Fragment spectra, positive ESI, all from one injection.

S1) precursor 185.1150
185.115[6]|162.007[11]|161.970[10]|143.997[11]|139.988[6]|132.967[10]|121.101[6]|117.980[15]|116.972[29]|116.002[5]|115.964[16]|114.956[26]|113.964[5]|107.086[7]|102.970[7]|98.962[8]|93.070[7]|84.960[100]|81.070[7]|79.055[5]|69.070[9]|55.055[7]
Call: Likely inorganic or metal-containing ion. This scan alone may not settle the call. Elutes at 3.5 min.

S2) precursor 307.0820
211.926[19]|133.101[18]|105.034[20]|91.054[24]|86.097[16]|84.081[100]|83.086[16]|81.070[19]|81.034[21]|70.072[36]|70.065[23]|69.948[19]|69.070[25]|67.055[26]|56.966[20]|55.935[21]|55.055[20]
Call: Best ion formula, uncertain: C16H11N4O3+. The call may need more than this one scan. Elutes at 3.5 min.

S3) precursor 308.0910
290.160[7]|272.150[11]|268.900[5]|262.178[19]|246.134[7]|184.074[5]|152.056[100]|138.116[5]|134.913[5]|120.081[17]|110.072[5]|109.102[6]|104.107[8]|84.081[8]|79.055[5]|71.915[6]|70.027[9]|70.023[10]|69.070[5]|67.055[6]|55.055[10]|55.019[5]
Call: Best ion formula, uncertain: C17H11N5Na+. This scan alone may not settle the call. Some main peaks are unassigned, so the spectrum may be mixed. Elutes at 3.5 min.

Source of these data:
Sample origin: Papio
Mass spectrometer: Q Exactive
Preparation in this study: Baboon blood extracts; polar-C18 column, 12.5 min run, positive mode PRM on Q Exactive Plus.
Material: blood
Method: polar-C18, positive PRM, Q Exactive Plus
Dataset: Massive UTEP BB Pos PRM 04192019
Repository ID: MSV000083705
